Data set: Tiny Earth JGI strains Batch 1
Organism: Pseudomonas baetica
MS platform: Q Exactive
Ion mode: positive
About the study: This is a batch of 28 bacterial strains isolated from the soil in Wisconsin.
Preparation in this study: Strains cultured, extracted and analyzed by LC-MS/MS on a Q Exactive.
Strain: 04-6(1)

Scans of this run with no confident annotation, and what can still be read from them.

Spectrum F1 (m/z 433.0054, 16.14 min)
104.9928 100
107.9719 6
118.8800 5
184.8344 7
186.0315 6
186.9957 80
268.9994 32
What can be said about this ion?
Likely salt cluster ion: C10H15O10Na6+. Confidence 0.87.

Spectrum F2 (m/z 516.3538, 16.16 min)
57.0708 11 C4H9+
59.0499 6 C3H7O+
71.0864 42 C5H11+
85.1020 12 C6H13+
87.0448 39 C4H7O2+
89.0604 9
103.0396 100 C4H7O3+
121.0654 30 C8H9O+
126.0067 6
131.0708 41 C6H11O3+
133.0861 14
135.0809 25 C9H11O+
147.0652 7 C6H11O4+
165.0912 31 C10H13O2+
179.1077 11 C11H15O2+
217.9031 6
221.1173 10 C13H17O3+
241.1440 30 C13H21O4+
271.1534 6
291.2318 10
373.1853 12
460.4593 7
Best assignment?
[M+NH4]+ of C27H46O8; a weak lead is CCCCCCCCCc1ccc(OCCOCCOCCOCCOCCOCC(=O)O)cc1 or something close to it. Confidence 0.51.
Chance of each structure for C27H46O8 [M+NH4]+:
- 0.34 CCCCCCCCCc1ccc(OCCOCCOCCOCCOCCOCC(=O)O)cc1
- 0.03 CCCCCCC(C)(C)c1ccc(OCCOCCOCCOCCOCCOCC(=O)O)cc1 (in silico)
- 0.63 something else

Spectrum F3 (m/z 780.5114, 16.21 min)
57.0709 5 C4H9+
71.0864 25 C5H11+
85.1019 9 C6H13+
87.0448 38 C4H7O2+
89.0606 20 C4H9O2+
90.0898 4
98.0241 4
103.0396 100 C4H7O3+
121.0656 4 C8H9O+
131.0705 7 C6H11O3+
133.0865 27 C6H13O3+
135.0806 5 C9H11O+
207.1223 5
219.9886 4
247.2057 6 C17H27O+
291.2320 15 C19H31O2+
326.1504 4
376.0978 4
405.4735 5
414.0674 4
679.2561 4
769.5507 5
What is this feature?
[M+NH4]+ of C39H70O14; a weak lead is CCCCCCCCCc1ccc(OCCOCCOCCOCCOCCOCCOCCOCCOCCOCCOCCOCC(=O)O)cc1 or something close to it. Confidence 0.52.
Chance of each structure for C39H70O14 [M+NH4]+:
- 0.43 CCCCCCCCCc1ccc(OCCOCCOCCOCCOCCOCCOCCOCCOCCOCCOCCOCC(=O)O)cc1
- 0.06 CCC(C)CCC(CC)c1ccc(OCCOCCOCCOCCOCCOCCOCCOCCOCCOCCOCCOCC(=O)O)cc1
- 0.51 something else

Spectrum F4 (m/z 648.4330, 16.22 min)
57.0709 4 C4H9+
71.0863 16 C5H11+
76.0084 4
85.1019 6 C6H13+
86.0972 100 C5H12N+
87.0448 23 C4H7O2+
89.0605 32 C4H9O2+
102.0554 8 C4H8NO2+
103.0396 59 C4H7O3+
121.0652 8 C8H9O+
131.0710 7 C6H11O3+
133.0861 7 C6H13O3+
133.9196 4
175.0974 5 C8H15O4+
199.7752 4
211.9148 4
253.9208 4
256.2281 19 C15H30NO2+
284.7106 4
291.2326 5 C19H31O2+
370.4459 4
481.2340 4
Which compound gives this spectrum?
Tentative composition C33H62NO11+. Confidence 0.73.

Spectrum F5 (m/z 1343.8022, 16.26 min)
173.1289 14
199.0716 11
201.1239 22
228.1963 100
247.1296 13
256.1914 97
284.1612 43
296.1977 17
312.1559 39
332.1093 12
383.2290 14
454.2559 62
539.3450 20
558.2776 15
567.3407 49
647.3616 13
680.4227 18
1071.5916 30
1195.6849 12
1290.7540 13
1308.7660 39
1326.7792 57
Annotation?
Precursor loses NH3 to 1326.7792, H2O + NH3 to 1308.7660. Low-mass fragments fit 173.1289 C8H17N2O2+.

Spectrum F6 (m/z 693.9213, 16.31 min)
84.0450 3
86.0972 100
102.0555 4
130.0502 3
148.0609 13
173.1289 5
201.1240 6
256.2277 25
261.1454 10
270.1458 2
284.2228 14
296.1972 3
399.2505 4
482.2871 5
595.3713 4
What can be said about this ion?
Low-mass fragments fit 148.0609 C5H10NO4+, 86.0972 C5H12N+. Often a marker: 86.0972 (leucine or isoleucine immonium); isomers are possible.

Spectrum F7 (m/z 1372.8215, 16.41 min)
173.1293 7 C8H17N2O2+
189.0874 11 C7H13N2O4+
201.1237 10 C9H17N2O3+
217.0824 7 C8H13N2O5+
256.2276 87 C15H30NO2+
270.1458 7 C12H20N3O4+
284.1612 8 C13H22N3O4+
284.2225 100 C16H30NO3+
312.1558 9 C14H22N3O5+
399.2499 31 C20H35N2O6+
456.2713 9
482.2872 62
500.2979 30
595.3714 65
613.3824 66
647.3630 9
726.4664 52
795.4867 40
813.4978 25
908.5709 43
995.5997 10
1013.6199 12
What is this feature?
C64H114N11O21+; most likely C64H113N11O21 as [M+H]+. No structure assigned. Confidence 0.75.

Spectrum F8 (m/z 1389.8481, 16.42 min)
189.0874 15 C7H13N2O4+
201.1240 13 C9H17N2O3+
217.0823 6 C8H13N2O5+
238.2166 12 C15H28NO+
256.2278 81 C15H30NO2+
284.2226 100 C16H30NO3+
296.1977 6 C15H26N3O3+
312.1565 20 C14H22N3O5+
330.1668 5 C14H24N3O6+
399.2504 49 C20H35N2O6+
482.2872 72
500.2983 45
595.3716 97
613.3835 55
726.4656 54
795.4871 33
813.4982 22
908.5724 70
995.6037 17
1013.6129 13
1108.6877 14
1239.7900 5
Annotation?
Tentative composition C64H117N12O21+. Another ion of the same compound would help confirm this. Confidence 0.76.

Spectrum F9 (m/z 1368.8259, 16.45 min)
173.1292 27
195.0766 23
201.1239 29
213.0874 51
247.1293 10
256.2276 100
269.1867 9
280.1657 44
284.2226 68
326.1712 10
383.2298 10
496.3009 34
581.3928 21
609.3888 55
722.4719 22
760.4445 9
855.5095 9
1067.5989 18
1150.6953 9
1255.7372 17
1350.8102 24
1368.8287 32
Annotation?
Low-mass fragments fit 173.1292 C8H17N2O2+. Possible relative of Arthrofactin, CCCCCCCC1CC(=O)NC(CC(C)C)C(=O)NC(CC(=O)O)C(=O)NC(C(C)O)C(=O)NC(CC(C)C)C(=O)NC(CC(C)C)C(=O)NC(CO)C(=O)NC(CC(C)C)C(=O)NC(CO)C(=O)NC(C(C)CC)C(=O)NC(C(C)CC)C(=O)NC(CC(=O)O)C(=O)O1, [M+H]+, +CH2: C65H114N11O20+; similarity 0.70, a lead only.

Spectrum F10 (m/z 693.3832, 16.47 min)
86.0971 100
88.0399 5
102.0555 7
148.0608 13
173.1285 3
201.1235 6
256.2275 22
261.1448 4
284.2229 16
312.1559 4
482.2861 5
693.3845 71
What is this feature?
Low-mass fragments fit 148.0608 C5H10NO4+, 102.0555 C4H8NO2+, 86.0971 C5H12N+. Often a marker: 86.0971 (leucine or isoleucine immonium); isomers are possible.

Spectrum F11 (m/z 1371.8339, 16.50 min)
173.1291 22 C8H17N2O2+
199.0717 15 C8H11N2O4+
201.1237 21 C9H17N2O3+
256.2277 100 C15H30NO2+
270.1450 13 C12H20N3O4+
284.1610 59 C13H22N3O4+
284.2225 79 C16H30NO3+
296.1975 17 C15H26N3O3+
312.1559 42 C14H22N3O5+
482.2876 58
567.3774 19
595.3711 57
708.4556 15
760.4473 19
841.4938 14
1053.5829 15
1071.5911 37
1223.7123 17 C53H99N12O20+
1241.7299 19
1318.7910 13 C64H108N11O18+
1336.7996 55 C64H110N11O19+
1354.8107 64 C64H112N11O20+
What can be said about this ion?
[M+NH4]+ of C64H111N11O20; a weak lead is Arthrofactin, CCCCCCCC1CC(=O)NC(CC(C)C)C(=O)NC(CC(=O)O)C(=O)NC(C(C)O)C(=O)NC(CC(C)C)C(=O)NC(CC(C)C)C(=O)NC(CO)C(=O)NC(CC(C)C)C(=O)NC(CO)C(=O)NC(C(C)CC)C(=O)NC(C(C)CC)C(=O)NC(CC(=O)O)C(=O)O1 or something close to it. Class: Peptidomimetics. Confidence 0.67.
Chance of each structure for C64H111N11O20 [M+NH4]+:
- 0.41 Arthrofactin, CCCCCCCC1CC(=O)NC(CC(C)C)C(=O)NC(CC(=O)O)C(=O)NC(C(C)O)C(=O)NC(CC(C)C)C(=O)NC(CC(C)C)C(=O)NC(CO)C(=O)NC(CC(C)C)C(=O)NC(CO)C(=O)NC(C(C)CC)C(=O)NC(C(C)CC)C(=O)NC(CC(=O)O)C(=O)O1
- 0.59 something else

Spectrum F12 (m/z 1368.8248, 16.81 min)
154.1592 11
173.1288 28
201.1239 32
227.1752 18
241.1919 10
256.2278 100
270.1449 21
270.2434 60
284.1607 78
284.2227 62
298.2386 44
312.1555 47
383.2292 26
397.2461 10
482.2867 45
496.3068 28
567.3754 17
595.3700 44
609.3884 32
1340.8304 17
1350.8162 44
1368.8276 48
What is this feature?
Precursor loses H2O to 1350.8162, CO to 1340.8304. Low-mass fragments fit 173.1288 C8H17N2O2+, 154.1592 C10H20N+.

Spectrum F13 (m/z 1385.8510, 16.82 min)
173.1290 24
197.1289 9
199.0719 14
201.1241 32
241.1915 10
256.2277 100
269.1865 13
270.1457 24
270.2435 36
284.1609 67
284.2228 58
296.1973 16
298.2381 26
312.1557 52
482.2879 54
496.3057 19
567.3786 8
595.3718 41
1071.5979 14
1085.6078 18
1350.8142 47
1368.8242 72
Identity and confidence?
Precursor loses NH3 to 1368.8242, H2O + NH3 to 1350.8142. Low-mass fragments fit 173.1290 C8H17N2O2+.

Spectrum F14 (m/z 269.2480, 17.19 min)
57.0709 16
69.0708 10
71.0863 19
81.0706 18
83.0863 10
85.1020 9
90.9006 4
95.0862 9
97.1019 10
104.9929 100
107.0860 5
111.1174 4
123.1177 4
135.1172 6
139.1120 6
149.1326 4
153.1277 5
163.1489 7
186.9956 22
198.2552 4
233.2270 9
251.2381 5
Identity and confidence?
Tentative composition C17H33O2+. This spectrum alone may not be enough to confirm it. Much of the strong signal is not assigned to this ion.

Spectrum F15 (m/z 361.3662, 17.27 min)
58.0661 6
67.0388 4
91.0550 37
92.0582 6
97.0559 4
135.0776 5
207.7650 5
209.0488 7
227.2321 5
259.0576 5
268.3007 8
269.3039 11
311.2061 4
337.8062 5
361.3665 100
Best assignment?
The ion is C25H46N+. What was isolated is the M+1 isotope of that ion.

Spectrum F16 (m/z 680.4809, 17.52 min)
61.0909 7
62.9048 6
78.0770 7
86.0972 30
166.0433 7
218.1938 7
366.1792 7
378.2285 8
383.1423 17 C22H24O4P+
439.2040 54 C26H32O4P+
469.4586 8
495.2659 100
551.3294 53 C34H48O4P+
607.3939 43 C38H56O4P+
615.2585 9
623.9612 8
628.0750 9
663.4555 34 C42H64O4P+
What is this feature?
The ion is C42H67NO4P+. Confidence 0.94.

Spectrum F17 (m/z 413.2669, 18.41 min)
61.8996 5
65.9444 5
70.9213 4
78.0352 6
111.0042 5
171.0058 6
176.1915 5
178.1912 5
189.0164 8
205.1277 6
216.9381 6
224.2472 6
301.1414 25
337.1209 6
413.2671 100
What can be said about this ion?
[M+Na]+ of C24H38O4; a weak lead is Diisooctyl phthalate, CC(C)CCCCCOC(=O)c1ccccc1C(=O)OCCCCCC(C)C or something close to it.

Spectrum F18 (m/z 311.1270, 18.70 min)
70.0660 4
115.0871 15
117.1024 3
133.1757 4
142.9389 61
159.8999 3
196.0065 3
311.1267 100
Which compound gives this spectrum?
Low-mass fragments fit 117.1024 C5H13N2O+, 115.0871 C5H11N2O+.

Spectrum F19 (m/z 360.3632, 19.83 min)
58.0660 17 C3H8N+
60.0058 2
62.8996 2
67.0879 2
68.0296 2
70.0661 3 C4H8N+
91.0549 39 C7H7+
118.1172 2
142.8982 2
208.0374 2
230.7822 2
268.3003 17 C18H38N+
291.9146 3
338.8084 2
357.1634 2
360.3633 100 precursor
Annotation?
[M]+ of C25H46N; probably Cetalkonium, CCCCCCCCCCCCCCCC[N+](C)(C)Cc1ccccc1 or a near isomer. A better scan would help confirm this. Confidence 0.84.
Chance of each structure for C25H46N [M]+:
- 0.84 Cetalkonium, CCCCCCCCCCCCCCCC[N+](C)(C)Cc1ccccc1
- 0.16 something else

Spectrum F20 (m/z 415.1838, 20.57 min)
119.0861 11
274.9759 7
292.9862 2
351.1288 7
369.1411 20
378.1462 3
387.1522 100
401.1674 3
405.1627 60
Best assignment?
Precursor loses C2H4 to 387.1522, C2H6O to 369.1411. Low-mass fragments fit 119.0861 C9H11+.

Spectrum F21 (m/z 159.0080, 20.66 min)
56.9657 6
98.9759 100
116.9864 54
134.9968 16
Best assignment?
Reads as inorganic or metal-containing ion. Confidence 0.80.

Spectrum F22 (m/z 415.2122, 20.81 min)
119.0861 100 C9H11+
274.9758 3
351.1295 2
369.1416 3
387.1518 24
405.1631 11
What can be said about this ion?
Tentative composition C24H31O6+. Confidence 0.79.
Chance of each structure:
- 0.30 Schizandrin, COc1cc2c(c(OC)c1OC)-c1c(cc(OC)c(OC)c1OC)CC(C)(O)C(C)C2 as [M+H-H2O]+
- 0.07 Dimethyldibenzylidene sorbitol, Cc1ccc(C2OC3COC(c4ccc(C)c(C)c4)OC3C(C(O)CO)O2)cc1C as [M+H]+
- 0.03 CCc1ccc(C2OC3COC(c4ccc(CC)cc4)OC3C(C(O)CO)O2)cc1 as [M+H]+
- 0.60 something else
